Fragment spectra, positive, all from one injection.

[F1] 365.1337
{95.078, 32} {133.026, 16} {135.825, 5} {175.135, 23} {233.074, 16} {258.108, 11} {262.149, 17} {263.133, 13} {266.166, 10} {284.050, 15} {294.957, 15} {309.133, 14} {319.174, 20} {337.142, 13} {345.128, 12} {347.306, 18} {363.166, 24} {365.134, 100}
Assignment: Precursor loses HF to 345.128, CO to 337.142. Retention 2.7 min.

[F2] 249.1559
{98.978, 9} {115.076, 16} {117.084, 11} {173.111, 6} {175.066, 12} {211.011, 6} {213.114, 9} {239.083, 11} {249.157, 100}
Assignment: The ion is C12H22N2NaO2+. This ion alone may not settle the call. Retention 1.8 min.

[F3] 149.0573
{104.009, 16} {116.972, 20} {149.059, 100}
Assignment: Tentative composition C7H10NaO2+. This ion alone may not settle the call. Retention 2.6 min.

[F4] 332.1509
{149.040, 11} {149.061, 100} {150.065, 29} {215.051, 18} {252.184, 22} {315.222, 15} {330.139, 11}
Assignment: Tentative composition C18H22NO5+. A better scan would help confirm this. Retention 9.6 min.
Peak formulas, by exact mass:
149.061 C9H9O2+ loss of C9H13NO3

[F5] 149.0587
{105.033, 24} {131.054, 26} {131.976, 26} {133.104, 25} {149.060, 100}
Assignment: Tentative composition C9H9O2+. Retention 1.4 min.

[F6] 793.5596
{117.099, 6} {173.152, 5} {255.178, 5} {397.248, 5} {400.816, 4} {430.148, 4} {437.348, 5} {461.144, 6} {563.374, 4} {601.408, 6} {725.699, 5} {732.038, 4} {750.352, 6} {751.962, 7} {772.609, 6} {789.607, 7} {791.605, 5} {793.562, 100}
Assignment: The ion is C40H82NaO13+. This ion alone may not settle the call. Retention 7.3 min.

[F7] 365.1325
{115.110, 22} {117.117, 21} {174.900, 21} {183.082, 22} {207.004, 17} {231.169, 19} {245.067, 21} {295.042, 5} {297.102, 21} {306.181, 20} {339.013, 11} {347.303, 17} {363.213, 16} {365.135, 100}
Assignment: Ranked ion formulas (unconfirmed): C17H21N2O7+ 0.12. Retention 1.0 min.

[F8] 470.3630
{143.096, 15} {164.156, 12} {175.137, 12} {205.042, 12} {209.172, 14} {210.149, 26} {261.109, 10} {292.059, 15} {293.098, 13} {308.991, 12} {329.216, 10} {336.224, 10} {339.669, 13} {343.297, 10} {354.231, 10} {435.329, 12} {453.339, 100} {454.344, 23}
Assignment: Tentative composition C30H48NO3+. Retention 3.0 min.
Peak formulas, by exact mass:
210.149 C12H20NO2+
343.297 C24H39O+ loss of C6H9NO2
435.329 C30H43O2+ loss of H2O + NH3
453.339 C30H45O3+ loss of NH3

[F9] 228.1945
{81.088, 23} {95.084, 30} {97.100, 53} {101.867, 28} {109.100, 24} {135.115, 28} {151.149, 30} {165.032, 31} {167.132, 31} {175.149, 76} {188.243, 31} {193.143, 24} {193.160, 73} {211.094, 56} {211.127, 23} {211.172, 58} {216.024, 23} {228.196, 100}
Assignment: Tentative composition C13H26NO2+. Retention 4.5 min.
Peak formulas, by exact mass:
95.084 C7H11+ loss of C6H15NO2
97.100 C7H13+ loss of C6H13NO2
109.100 C8H13+ loss of C5H13NO2
135.115 C10H15+ loss of C3H11NO2
151.149 C11H19+ loss of C2H7NO2
175.149 C13H19+ loss of 2 H2O + NH3
193.160 C13H21O+ loss of H2O + NH3
211.172 C13H23O2+ loss of NH3
228.196 precursor

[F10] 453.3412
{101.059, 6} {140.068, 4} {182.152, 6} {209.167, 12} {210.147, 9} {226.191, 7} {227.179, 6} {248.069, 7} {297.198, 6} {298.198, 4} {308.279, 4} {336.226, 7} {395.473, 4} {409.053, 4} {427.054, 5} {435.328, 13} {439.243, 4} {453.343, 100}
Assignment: Tentative composition C24H45N4O4+. A better scan would help confirm this. Retention 3.0 min.

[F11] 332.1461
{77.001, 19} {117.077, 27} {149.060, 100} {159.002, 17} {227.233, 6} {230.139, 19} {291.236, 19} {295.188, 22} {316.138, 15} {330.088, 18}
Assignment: Ranked ion formulas (unconfirmed): C18H22NO5+ 0.10. Retention 7.0 min.

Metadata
Acquired on: maXis
Sample metadata: run type: blank; method: reverse phase C18, positive ESI, Maxis Impact II
Study: Lululemon clothes study
Accession: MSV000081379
